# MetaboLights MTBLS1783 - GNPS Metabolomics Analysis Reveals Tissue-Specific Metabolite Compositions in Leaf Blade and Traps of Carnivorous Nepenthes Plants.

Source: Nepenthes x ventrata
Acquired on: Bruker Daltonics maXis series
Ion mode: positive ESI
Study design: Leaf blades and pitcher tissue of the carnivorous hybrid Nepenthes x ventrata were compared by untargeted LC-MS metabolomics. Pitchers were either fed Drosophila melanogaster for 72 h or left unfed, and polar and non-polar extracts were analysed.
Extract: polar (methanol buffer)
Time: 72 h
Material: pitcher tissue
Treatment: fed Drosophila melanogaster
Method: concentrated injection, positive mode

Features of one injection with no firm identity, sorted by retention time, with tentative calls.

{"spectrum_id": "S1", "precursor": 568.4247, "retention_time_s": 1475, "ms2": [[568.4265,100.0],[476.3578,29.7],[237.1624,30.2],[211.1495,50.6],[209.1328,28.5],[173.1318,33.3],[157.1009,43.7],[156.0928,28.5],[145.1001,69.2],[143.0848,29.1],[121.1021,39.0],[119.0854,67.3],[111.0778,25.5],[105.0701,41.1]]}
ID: Fragments with one fitting formula: 173.1318 C13H17+, 157.1009 C12H13+, 145.1001 C11H13+, 143.0848 C11H11+, 119.0854 C9H11+, 105.0701 C8H9+. No formula scored well. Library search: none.

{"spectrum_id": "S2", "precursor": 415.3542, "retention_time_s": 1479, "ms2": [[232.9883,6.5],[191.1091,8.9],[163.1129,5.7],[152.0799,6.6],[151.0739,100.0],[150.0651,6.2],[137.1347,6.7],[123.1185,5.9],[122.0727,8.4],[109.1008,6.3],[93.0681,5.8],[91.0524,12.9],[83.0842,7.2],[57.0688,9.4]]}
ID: Ion formula probably C28H47O2+. This scan alone may not settle the call.

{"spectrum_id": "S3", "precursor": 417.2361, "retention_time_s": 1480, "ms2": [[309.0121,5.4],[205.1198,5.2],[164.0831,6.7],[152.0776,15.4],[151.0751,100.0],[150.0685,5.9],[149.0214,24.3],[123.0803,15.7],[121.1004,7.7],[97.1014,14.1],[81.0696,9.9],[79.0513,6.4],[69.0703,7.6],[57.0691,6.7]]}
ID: Ion formula probably C23H33N2O5+. This scan alone may not settle the call. (p = 0.75).
Assigned peaks: 57.0691 C4H9+ | 69.0703 C5H9+ | 81.0696 C6H9+ | 97.1014 C7H13+ | 121.1004 C9H13+ | 123.0803 C8H11O+ | 151.0751 C9H11O2+

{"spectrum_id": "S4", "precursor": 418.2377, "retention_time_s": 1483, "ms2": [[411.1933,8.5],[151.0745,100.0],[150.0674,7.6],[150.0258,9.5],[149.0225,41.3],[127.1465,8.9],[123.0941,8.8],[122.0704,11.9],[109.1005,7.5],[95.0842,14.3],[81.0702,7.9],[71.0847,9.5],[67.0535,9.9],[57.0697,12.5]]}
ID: Fragments with one fitting formula: 122.0704 C6H8N3+, 109.1005 C8H13+, 81.0702 C6H9+, 71.0847 C5H11+, 67.0535 C5H7+, 57.0697 C4H9+. No formula scored well. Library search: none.

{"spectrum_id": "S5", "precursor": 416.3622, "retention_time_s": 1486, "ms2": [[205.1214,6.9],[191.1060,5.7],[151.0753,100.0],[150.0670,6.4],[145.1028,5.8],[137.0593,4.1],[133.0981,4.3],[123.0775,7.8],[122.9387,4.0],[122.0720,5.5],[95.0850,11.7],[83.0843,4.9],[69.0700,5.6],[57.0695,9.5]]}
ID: Fragments with one fitting formula: 95.0850 C7H11+, 69.0700 C5H9+, 57.0695 C4H9+. No formula scored well. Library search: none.

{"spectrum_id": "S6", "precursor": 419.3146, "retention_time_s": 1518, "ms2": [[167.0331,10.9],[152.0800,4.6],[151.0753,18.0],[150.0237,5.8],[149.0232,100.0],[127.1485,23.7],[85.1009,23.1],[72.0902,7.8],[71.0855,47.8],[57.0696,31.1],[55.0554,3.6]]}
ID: Formula candidates: C26H43O4+ (65% of fragment height). If right, neutral C26H42O4, [M+H]+. Under C26H43O4+: main product ions: 167.0331 C8H7O4+, 151.0753 C9H11O2+, 149.0232 C8H5O3+, 127.1485 C9H19+, 85.1009 C6H13+, 71.0855 C5H11+, 57.0696 C4H9+. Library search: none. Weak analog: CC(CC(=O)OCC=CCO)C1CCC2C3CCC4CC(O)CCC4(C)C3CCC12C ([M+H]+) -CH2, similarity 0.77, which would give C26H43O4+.

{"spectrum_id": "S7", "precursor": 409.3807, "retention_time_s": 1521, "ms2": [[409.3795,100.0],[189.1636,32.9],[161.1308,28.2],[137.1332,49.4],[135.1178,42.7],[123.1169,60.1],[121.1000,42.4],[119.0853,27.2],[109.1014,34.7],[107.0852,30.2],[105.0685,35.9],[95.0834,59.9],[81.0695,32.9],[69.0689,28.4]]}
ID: The ion is C30H49+. This scan alone may not settle the call.

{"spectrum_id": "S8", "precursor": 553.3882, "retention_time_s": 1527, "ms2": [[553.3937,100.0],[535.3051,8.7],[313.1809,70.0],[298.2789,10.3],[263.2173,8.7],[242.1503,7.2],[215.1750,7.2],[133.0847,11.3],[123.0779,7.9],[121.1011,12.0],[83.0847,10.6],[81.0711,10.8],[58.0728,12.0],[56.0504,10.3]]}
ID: Fragments with one fitting formula: 121.1011 C9H13+, 83.0847 C6H11+. No formula scored well. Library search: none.

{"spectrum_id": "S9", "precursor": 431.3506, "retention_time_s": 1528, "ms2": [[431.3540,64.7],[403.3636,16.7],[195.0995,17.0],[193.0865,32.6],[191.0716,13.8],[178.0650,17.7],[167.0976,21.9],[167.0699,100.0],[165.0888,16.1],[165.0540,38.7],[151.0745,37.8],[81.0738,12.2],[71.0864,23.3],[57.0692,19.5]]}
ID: Fragments with one fitting formula: 57.0692 C4H9+. Formula candidates: C28H47O3+ (30% of fragment height). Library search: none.

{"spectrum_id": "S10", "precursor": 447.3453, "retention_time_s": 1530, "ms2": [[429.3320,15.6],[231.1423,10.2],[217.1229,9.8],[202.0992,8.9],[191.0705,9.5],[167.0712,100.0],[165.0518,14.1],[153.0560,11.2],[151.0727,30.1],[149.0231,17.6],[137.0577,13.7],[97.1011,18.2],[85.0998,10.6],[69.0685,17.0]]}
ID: Ion formula probably C28H47O4+.

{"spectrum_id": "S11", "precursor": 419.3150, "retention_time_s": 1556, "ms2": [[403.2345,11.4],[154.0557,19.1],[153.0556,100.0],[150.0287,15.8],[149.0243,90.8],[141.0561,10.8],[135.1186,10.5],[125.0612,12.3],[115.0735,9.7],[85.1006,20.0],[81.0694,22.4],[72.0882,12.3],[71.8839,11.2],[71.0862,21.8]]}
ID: Ion formula probably C26H43O4+.

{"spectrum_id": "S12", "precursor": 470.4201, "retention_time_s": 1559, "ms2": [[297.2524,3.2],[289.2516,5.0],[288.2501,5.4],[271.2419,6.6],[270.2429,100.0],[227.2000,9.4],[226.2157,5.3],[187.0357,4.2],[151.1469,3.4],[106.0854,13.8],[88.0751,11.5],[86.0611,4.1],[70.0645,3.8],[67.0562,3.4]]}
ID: The ion is C28H56NO4+. This scan alone may not settle the call. (p = 0.91).
Assigned peaks: 88.0751 C4H10NO+ | 106.0854 C4H12NO2+ | 226.2157 C14H28NO+ | 227.2000 C14H27O2+ | 270.2429 C16H32NO2+

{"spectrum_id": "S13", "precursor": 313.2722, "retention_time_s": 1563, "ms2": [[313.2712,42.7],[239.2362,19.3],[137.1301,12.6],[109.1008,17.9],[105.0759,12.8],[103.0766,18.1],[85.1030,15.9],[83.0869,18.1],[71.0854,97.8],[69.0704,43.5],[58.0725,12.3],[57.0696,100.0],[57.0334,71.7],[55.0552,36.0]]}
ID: The ion is C19H37O3+. This scan alone may not settle the call. (p = 0.97).
Assigned peaks: 57.0334 C3H5O+ | 57.0696 C4H9+ | 69.0704 C5H9+ | 71.0854 C5H11+ | 109.1008 C8H13+ | 239.2362 C16H31O+ (loss of C3H6O2) | 313.2712 C19H37O3+ (precursor)

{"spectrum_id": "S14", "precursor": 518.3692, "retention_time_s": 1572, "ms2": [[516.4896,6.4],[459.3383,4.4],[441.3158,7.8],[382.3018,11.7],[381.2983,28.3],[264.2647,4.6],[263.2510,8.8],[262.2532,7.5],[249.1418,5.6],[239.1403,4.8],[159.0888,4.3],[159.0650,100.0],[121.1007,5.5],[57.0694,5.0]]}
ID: Ion C27H52NO8+, likely [M+NH4]+ of C27H48O8; structure open. This scan alone may not settle the call. (p = 0.75).
Assigned peaks: 57.0694 C4H9+ | 121.1007 C9H13+ | 159.0650 C7H11O4+ | 262.2532 C18H32N+ | 381.2983 C23H41O4+
Chance of each structure for C27H48O8 [M+NH4]+: 2,3-diacetyloxypropyl 12-acetyloxyoctadecanoate, CCCCCCC(CCCCCCCCCCC(=O)OCC(COC(C)=O)OC(C)=O)OC(C)=O 15% | 2,3-diacetyloxypropyl 9-acetyloxyoctadecanoate, CCCCCCCCCC(CCCCCCCC(=O)OCC(COC(C)=O)OC(C)=O)OC(C)=O 6% | 1,3-diacetyloxypropan-2-yl 9-acetyloxyoctadecanoate, CCCCCCCCCC(CCCCCCCC(=O)OC(COC(C)=O)COC(C)=O)OC(C)=O 5% | 1,3-diacetyloxypropan-2-yl 10-acetyloxyoctadecanoate, CCCCCCCCC(CCCCCCCCC(=O)OC(COC(C)=O)COC(C)=O)OC(C)=O 5% | 2,3-diacetyloxypropyl 10-acetyloxyoctadecanoate, CCCCCCCCC(CCCCCCCCC(=O)OCC(COC(C)=O)OC(C)=O)OC(C)=O 4% | none of these 65%

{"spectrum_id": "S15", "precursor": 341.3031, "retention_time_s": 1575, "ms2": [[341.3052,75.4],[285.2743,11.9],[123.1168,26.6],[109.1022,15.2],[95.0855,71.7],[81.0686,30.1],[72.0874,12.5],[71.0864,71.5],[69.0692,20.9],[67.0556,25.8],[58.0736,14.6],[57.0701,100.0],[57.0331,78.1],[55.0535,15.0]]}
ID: The ion is C21H41O3+. This scan alone may not settle the call. (p = 0.98).
Assigned peaks: 55.0535 C4H7+ | 57.0331 C3H5O+ | 57.0701 C4H9+ | 69.0692 C5H9+ | 95.0855 C7H11+ | 123.1168 C9H15+ | 341.3052 C21H41O3+ (precursor)

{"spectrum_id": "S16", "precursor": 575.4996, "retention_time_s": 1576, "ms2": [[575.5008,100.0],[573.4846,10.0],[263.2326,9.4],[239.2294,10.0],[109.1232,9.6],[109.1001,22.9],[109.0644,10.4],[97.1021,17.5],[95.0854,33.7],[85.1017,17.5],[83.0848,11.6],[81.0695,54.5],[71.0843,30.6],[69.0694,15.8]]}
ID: Ion formula probably C37H67O4+.

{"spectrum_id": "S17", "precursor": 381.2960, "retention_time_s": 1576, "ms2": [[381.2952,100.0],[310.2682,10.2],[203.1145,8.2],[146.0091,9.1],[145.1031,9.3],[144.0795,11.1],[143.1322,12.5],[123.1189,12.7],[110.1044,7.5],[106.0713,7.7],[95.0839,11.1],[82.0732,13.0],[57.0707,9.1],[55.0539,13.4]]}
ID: The ion is C21H42NaO4+. This ion alone may not settle the call.

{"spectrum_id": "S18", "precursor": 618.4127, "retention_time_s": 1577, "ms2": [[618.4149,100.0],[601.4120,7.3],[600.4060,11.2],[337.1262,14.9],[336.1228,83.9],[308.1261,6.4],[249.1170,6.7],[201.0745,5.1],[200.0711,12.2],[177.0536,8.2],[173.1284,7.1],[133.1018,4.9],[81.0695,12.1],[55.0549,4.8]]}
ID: Fragments with one fitting formula: 81.0695 C6H9+, 55.0549 C4H7+. No formula scored well. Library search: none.

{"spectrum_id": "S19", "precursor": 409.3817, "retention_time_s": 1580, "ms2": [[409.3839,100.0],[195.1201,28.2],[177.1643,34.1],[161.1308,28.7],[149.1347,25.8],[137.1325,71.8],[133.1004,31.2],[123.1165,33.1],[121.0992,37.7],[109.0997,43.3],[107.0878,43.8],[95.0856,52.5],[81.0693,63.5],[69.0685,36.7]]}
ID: The ion is C30H49+. Much of the strong signal is not assigned to this ion.

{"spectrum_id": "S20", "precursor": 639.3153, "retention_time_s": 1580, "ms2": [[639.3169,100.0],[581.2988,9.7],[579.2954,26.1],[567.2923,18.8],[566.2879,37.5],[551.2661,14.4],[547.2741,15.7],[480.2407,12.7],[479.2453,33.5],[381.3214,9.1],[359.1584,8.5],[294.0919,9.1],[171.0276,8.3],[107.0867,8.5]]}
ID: Ion formula probably C37H43N4O6+. Class: Tetrapyrroles and derivatives. (p = 0.68).
Assigned peaks: 171.0276 C7H7O5+ | 294.0919 C21H12NO+ | 359.1584 C19H23N2O5+ | 479.2453 C35H31N2+ | 480.2407 C34H30N3+ | 566.2879 C36H40NO5+ (loss of CH3N3O) | 579.2954 C35H39N4O4+ (loss of C2H4O2) | 581.2988 C36H41N2O5+ (loss of CH2N2O) | 639.3169 C37H43N4O6+ (precursor)
Chance of each structure for C37H42N4O6 [M+H]+: C=Cc1c(C)c2cc3nc(c(CC(=O)OC)c4nc(cc5[nH]c(cc1[nH]2)c(C)c5CC)C(C)=C4C(=O)OC)C(CCC(=O)OC)C3C 31% | C=CC1=C(C)c2cc3[nH]c(c(CC(=O)OC)c4nc(cc5[nH]c(cc1n2)c(C)c5CC)C(C)=C4C(=O)OC)C(CCC(=O)OC)C3C 14% | CCC1=C(C)c2cc3[nH]c(cc4nc(c5c6[nH]c(cc1n2)c(C)c6=C(O)C5(C)C(=O)OC)C(CCC(=O)OC)C4C)c(C)c3=C(C)O 5% | CCc1c(C)c2cc3[nH]c(cc4nc(c(CC(=O)OC)c5nc(cc1[nH]2)C(C)=C5C(=O)OC)C(CCC(=O)OC)=C4C)c(C)c3CC 4% | none of these 46%

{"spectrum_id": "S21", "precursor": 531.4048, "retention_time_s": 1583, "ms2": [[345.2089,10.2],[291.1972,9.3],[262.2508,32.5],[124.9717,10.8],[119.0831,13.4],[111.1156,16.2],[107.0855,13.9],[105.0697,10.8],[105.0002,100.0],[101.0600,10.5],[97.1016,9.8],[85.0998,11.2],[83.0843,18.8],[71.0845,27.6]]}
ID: Ion C30H59O5S+, likely [M+H]+ of C30H58O5S; structure open. (p = 0.86).
Assigned peaks: 71.0845 C5H11+ | 97.1016 C7H13+ | 101.0600 C5H9O2+ | 105.0002 C3H5O2S+ | 105.0697 C8H9+ | 107.0855 C8H11+ | 111.1156 C8H15+ | 291.1972 C15H31O3S+ | 345.2089 C18H33O4S+
Chance of each structure for C30H58O5S [M+H]+: Didodecyl 3,3'-sulphinylbispropionate, CCCCCCCCCCCCOC(=O)CC[S+]([O-])CCC(=O)OCCCCCCCCCCCC 38% | CCCCCCCCCCCCOC(=O)CCSCCC(=O)OCCCCCCC(O)CCCCC 11% | none of these 51%

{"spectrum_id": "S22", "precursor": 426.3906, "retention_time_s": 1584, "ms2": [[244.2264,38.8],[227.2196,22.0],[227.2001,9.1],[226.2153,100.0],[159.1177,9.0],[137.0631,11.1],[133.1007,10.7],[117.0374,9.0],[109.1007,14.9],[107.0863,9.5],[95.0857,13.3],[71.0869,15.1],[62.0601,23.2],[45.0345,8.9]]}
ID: Ion C26H52NO3+, likely [M+H]+ of C26H51NO3; structure open. This scan alone may not settle the call. (p = 0.73).
Assigned peaks: 62.0601 C2H8NO+ | 95.0857 C7H11+ | 109.1007 C8H13+ | 133.1007 C10H13+ | 226.2153 C14H28NO+ | 227.2001 C14H27O2+ | 244.2264 C14H30NO2+

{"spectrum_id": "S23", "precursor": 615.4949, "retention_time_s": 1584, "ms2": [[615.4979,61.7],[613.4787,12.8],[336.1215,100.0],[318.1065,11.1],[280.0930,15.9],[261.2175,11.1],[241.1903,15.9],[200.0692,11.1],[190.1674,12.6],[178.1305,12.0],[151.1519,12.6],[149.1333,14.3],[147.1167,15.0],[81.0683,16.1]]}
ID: The ion is C39H67O5+. This scan alone may not settle the call.

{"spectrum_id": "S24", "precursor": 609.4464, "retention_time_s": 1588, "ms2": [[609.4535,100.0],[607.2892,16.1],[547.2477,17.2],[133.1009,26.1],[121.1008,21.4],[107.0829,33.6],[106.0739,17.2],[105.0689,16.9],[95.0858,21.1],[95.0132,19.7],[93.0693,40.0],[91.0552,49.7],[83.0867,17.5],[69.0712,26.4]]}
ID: Fragments with one fitting formula: 133.1009 C10H13+, 121.1008 C9H13+, 105.0689 C8H9+, 95.0858 C7H11+, 95.0132 C5H3O2+, 93.0693 C7H9+. No formula scored well. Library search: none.

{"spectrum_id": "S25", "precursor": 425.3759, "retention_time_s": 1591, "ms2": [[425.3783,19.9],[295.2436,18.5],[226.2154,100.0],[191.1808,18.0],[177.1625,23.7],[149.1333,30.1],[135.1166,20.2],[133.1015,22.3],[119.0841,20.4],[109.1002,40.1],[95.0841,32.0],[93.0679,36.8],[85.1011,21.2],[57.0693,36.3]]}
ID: Ion formula probably C30H49O+. Much of the strong signal is not assigned to this ion.

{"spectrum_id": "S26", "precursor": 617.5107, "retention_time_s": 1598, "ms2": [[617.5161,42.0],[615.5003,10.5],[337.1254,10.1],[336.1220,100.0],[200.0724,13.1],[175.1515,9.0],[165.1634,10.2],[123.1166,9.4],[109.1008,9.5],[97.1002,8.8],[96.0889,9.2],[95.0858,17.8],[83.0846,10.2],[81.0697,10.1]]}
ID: Ion formula probably C39H69O5+.

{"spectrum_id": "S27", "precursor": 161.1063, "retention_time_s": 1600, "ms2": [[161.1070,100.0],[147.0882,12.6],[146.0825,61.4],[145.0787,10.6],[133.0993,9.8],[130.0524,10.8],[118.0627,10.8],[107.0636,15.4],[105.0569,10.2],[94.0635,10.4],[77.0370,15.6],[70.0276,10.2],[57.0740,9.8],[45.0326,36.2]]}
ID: Ion formula probably C10H13N2+. This scan alone may not settle the call.

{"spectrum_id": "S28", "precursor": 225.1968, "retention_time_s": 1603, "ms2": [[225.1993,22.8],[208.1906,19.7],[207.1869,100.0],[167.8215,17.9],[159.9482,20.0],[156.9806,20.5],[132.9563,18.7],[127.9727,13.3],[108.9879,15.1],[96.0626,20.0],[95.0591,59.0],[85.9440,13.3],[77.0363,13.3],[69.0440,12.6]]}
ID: Neutral losses: H2O to 207.1869. Fragments with one fitting formula: 69.0440 C3H5N2+. No formula scored well. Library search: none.

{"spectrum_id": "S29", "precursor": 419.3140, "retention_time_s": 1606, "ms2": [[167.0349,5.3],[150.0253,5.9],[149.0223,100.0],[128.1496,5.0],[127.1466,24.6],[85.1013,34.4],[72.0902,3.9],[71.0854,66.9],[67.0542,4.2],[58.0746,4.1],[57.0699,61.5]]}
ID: Formula candidates: C26H43O4+ (57% of fragment height). If right, neutral C26H42O4, [M+H]+. Under C26H43O4+: fragment formulas: 149.0223 C8H5O3+, 85.1013 C6H13+, 71.0854 C5H11+, 67.0542 C5H7+, 57.0699 C4H9+. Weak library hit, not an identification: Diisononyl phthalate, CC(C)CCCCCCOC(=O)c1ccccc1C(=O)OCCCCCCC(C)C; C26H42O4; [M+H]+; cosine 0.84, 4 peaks.
